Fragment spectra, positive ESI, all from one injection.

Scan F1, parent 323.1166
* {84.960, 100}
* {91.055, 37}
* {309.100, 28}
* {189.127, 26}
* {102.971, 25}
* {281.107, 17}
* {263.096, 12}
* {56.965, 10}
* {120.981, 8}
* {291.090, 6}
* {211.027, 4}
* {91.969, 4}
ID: Losses from the precursor: C2H2O to 281.107, C2H4O2 to 263.096. Small ions: 91.055 C7H7+. Often a marker: 91.055 (benzyl or tropylium); isomers are possible. Elutes at 18.0 min.

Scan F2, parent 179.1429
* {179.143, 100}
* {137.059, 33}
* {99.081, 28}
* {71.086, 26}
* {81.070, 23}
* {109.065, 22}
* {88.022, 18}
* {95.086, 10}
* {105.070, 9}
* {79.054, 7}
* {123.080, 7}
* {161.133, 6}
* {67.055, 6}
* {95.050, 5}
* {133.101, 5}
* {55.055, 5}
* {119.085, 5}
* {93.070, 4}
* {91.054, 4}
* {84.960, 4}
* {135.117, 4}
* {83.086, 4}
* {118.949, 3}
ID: Composition C12H19O+; not identified further. Elutes at 18.0 min.
Fragment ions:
55.055: C4H7+
67.055: C5H7+
71.086: C5H11+
79.054: C6H7+
81.070: C6H9+
83.086: C6H11+
91.054: C7H7+
93.070: C7H9+
95.050: C6H7O+
95.086: C7H11+
99.081: C6H11O+
105.070: C8H9+
109.065: C7H9O+
119.085: C9H11+
123.080: C8H11O+
133.101: C10H13+
135.117: C10H15+
161.133: C12H17+
179.143: precursor

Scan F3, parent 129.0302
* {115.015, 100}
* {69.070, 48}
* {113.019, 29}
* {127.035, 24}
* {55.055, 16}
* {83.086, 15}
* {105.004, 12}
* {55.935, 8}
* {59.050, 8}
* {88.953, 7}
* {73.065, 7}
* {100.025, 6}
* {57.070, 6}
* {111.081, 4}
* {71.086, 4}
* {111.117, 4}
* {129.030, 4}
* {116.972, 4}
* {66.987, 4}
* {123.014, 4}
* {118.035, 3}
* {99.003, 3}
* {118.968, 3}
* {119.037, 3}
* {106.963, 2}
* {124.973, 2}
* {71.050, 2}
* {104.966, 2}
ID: Unknown. Elutes at 18.0 min.

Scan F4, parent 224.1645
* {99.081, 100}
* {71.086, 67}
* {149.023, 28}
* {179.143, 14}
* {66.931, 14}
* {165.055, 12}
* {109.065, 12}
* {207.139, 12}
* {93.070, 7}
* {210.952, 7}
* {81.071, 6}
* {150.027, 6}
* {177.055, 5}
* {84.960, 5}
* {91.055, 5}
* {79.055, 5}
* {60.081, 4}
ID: C13H22NO2+; most likely C13H18O2 as [M+NH4]+. No structure assigned. Elutes at 18.1 min.
Fragment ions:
71.086: C5H11+
79.055: C6H7+
81.071: C6H9+
91.055: C7H7+
93.070: C7H9+
99.081: C6H11O+
109.065: C7H9O+
179.143: C12H19O+
207.139: C13H19O2+

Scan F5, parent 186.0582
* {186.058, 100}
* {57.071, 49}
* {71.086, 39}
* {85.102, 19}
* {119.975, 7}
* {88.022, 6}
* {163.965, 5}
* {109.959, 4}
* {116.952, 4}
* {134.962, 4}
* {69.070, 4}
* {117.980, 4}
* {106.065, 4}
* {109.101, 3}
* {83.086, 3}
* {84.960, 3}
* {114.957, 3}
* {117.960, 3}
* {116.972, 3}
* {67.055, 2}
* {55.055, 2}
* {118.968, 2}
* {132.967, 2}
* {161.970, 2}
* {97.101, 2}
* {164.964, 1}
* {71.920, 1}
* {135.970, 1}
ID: Small ions: 106.065 C7H8N+, 83.086 C6H11+, 71.086 C5H11+, 69.070 C5H9+, 67.055 C5H7+, 57.071 C4H9+, 55.055 C4H7+. Elutes at 18.1 min.

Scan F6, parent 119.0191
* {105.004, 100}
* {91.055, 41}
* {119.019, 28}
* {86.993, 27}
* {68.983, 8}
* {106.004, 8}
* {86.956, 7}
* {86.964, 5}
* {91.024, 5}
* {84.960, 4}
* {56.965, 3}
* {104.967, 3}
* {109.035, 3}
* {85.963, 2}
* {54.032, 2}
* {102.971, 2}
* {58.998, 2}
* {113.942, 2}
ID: Reads as magnesium adduct ion (MgC2H7O4+). Elutes at 18.1 min.

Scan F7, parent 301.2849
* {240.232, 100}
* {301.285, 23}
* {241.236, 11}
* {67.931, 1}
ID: [M+H]+ of C17H36N2O2; a weak lead is lauramidopropyl dimethylamine oxide, CCCCCCCCCCCC(=O)NCCC[N+](C)(C)[O-] or something close to it. Elutes at 18.1 min.
Fragment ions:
240.232: C15H30NO+
301.285: precursor
Candidates, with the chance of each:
lauramidopropyl dimethylamine oxide, CCCCCCCCCCCC(=O)NCCC[N+](C)(C)[O-] as [M+H]+, p=0.54
N-[2-(2-hydroxyethylamino)ethyl]tridecanamide, CCCCCCCCCCCCC(=O)NCCNCCO as [M+H]+, p=0.10
N-[3-(2-hydroxyethylamino)propyl]dodecanamide, CCCCCCCCCCCC(=O)NCCCNCCO as [M+H]+, p=0.05
3-(dodecanoylamino)propyl-hydroxy-dimethylazanium, CCCCCCCCCCCC(=O)NCCC[N+](C)(C)O as [M]+, p=0.04
other, p=0.27

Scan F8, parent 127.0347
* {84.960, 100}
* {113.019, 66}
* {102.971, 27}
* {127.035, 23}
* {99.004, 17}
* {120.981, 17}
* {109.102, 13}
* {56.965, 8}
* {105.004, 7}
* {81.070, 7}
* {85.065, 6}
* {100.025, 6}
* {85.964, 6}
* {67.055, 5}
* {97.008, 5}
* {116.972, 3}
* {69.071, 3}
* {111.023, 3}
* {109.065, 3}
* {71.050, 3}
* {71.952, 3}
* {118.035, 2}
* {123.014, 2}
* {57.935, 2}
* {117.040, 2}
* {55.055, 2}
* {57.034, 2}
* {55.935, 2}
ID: Losses from the precursor: C2H4 to 99.004. Elutes at 18.1 min.

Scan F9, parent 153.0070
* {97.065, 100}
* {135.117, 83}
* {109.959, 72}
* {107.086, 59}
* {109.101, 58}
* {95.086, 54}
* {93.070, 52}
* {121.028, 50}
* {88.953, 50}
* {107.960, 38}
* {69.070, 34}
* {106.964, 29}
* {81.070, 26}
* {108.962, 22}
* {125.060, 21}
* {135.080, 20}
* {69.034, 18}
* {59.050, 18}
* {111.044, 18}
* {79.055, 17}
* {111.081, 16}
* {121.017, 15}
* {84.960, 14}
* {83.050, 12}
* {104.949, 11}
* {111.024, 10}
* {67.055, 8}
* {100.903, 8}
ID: No annotation. Elutes at 18.1 min.

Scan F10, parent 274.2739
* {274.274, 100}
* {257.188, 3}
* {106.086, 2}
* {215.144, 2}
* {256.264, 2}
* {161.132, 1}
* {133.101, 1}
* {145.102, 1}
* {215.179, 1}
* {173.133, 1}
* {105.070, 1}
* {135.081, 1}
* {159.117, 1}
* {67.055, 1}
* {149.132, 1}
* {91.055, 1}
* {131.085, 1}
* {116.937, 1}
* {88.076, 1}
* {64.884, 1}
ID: Ion formula probably C16H36NO2+. Elutes at 18.2 min.

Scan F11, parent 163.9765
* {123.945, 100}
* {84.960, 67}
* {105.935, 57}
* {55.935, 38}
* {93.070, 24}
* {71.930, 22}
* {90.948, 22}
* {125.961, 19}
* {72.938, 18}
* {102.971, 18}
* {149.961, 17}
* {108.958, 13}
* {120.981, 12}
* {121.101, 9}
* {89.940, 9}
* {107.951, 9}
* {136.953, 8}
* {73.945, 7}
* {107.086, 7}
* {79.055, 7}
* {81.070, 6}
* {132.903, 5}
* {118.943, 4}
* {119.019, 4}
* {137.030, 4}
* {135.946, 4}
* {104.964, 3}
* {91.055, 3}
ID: Reads as inorganic or metal-containing ion. Elutes at 18.2 min.

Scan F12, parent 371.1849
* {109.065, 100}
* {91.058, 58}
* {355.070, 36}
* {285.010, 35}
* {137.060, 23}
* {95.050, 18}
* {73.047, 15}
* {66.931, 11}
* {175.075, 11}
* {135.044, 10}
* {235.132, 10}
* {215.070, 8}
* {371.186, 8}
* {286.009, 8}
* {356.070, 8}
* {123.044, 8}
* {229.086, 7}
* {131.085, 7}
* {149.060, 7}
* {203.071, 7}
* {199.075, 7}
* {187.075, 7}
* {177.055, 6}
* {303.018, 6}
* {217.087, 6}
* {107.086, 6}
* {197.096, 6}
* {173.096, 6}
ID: C22H27O5+; most likely C22H26O5 as [M+H]+. No structure assigned. Much of the strong signal is not assigned to this ion. Elutes at 18.2 min.

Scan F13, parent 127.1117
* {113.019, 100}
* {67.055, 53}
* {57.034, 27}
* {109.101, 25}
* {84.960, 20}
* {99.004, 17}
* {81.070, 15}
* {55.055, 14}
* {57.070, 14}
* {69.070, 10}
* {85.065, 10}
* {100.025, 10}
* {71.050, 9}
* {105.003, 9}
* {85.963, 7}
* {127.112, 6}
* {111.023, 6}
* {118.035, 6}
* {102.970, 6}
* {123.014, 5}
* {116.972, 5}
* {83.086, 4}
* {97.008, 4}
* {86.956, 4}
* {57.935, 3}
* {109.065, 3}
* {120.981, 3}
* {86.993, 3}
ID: C8H15O+; most likely C8H14O as [M+H]+. No structure assigned. Elutes at 18.2 min.
Fragment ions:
55.055: C4H7+
57.034: C3H5O+
57.070: C4H9+
67.055: C5H7+
69.070: C5H9+
71.050: C4H7O+
81.070: C6H9+
83.086: C6H11+
85.065: C5H9O+
109.101: C8H13+
127.112: precursor
Candidates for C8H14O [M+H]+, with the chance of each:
Oct-1-en-3-one, C=CC(=O)CCCCC, p=0.13
5-methylhept-4-enal, CCC(C)=CCCC=O, p=0.04
other, p=0.83

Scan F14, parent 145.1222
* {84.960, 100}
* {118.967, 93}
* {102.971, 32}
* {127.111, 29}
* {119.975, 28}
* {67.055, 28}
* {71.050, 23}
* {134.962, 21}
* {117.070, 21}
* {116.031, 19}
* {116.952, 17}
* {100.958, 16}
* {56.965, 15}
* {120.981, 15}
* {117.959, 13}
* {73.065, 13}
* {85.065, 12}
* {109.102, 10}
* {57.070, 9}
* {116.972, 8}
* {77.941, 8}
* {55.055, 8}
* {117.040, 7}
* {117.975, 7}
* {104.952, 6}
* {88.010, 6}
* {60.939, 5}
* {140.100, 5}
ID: C8H17O2+; most likely C8H16O2 as [M+H]+. No structure assigned. Much of the strong signal is not assigned to this ion. Elutes at 18.2 min.

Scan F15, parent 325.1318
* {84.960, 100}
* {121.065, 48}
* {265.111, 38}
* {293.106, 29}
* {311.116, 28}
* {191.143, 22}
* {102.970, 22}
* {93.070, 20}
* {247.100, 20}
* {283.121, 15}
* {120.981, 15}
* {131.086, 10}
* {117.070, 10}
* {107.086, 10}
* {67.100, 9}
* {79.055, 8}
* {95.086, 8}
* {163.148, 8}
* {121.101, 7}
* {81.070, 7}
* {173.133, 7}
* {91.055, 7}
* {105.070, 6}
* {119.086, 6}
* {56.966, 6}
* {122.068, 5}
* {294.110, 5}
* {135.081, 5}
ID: Losses from the precursor: CH4O to 293.106, C2H2O to 283.121, C2H4O2 to 265.111. Small ions: 173.133 C13H17+, 163.148 C12H19+, 135.081 C9H11O+, 131.086 C10H11+, 121.101 C9H13+, 121.065 C8H9O+, 119.086 C9H11+, 117.070 C9H9+, 107.086 C8H11+, 105.070 C8H9+, 95.086 C7H11+, 93.070 C7H9+, 91.055 C7H7+, 81.070 C6H9+, 79.055 C6H7+. Elutes at 18.2 min.

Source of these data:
Source: Pavona decussata
Mass spectrometer: ThermoTM Q-ExactiveTM mass spectrometer
Preparation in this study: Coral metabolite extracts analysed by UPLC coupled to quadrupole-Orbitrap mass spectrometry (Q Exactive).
Sample metadata: material: coral
Project: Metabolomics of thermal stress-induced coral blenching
